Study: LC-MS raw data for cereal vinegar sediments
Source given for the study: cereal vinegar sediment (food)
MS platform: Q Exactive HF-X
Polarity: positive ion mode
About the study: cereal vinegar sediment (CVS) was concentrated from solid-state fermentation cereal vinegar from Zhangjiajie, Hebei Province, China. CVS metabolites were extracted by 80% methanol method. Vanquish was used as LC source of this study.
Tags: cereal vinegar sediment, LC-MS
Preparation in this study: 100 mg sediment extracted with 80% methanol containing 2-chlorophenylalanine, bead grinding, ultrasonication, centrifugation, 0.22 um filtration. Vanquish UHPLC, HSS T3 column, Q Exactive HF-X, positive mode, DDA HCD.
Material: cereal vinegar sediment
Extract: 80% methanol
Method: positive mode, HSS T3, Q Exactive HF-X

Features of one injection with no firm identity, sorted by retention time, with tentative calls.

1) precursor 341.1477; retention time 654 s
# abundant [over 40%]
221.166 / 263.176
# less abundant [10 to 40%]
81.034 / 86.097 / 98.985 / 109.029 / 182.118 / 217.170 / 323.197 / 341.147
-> Likely formula C17H22N2O4 ([M+Na]+, ion C17H22N2NaO4+). This ion alone may not settle the call. (p = 0.88).
Peaks: m/z 341.147 C17H22N2NaO4+ precursor | m/z 221.166 C13H21N2O+ (loss of C4HNaO3) | m/z 217.170 C14H21N2+ (loss of C3HNaO4) | m/z 182.118 C10H16NO2+ (loss of C7H6NNaO2) | m/z 109.029 C6H5O2+ | m/z 86.097 C5H12N+ | m/z 81.034 C5H5O+

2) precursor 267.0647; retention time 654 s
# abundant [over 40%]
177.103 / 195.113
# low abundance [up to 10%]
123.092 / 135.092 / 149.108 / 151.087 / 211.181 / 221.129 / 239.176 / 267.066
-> Tentative composition C16H11O4+. This ion alone may not settle the call. Some main peaks are unassigned, so the spectrum may be mixed.

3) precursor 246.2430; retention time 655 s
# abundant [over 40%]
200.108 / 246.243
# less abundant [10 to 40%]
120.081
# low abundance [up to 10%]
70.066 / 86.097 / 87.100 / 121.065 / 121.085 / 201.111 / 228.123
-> Tentative composition C14H32NO2+.

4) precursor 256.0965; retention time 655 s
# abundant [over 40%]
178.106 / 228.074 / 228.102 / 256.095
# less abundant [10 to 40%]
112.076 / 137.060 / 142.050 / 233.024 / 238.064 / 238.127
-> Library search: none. Formula: undetermined. Losses from the precursor: CO to 228.102. Fragments with one fitting formula: 142.050 C6H8NO3+, 112.076 C6H10NO+.

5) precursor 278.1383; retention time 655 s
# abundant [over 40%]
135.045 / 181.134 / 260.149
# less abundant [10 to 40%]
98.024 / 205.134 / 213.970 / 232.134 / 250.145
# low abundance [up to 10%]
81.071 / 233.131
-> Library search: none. Formula: undetermined. Losses from the precursor: CO to 250.145, CH2O2 to 232.134. Fragments with one fitting formula: 98.024 C4H4NO2+, 81.071 C6H9+.

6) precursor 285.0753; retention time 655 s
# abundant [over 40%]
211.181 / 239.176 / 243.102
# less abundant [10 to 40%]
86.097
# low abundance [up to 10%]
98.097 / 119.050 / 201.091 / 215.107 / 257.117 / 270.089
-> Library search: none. Formula: undetermined. Fragments with one fitting formula: 98.097 C6H12N+, 86.097 C5H12N+.

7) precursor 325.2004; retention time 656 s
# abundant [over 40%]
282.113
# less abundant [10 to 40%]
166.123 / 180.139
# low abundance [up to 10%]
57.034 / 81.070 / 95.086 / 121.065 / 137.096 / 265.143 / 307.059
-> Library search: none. Formula: undetermined. Fragments with one fitting formula: 166.123 C10H16NO+, 95.086 C7H11+, 81.070 C6H9+, 57.034 C3H5O+.

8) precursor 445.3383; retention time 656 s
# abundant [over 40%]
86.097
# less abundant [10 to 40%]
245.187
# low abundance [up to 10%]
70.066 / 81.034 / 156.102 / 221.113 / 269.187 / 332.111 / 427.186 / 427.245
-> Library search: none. Candidate ion formulas, none certain: C22H45N4O5+ (score 0.37, explains 62%). Fragments with one fitting formula: 86.097 C5H12N+. Often a marker: 86.097 (leucine or isoleucine immonium); isomers are possible.
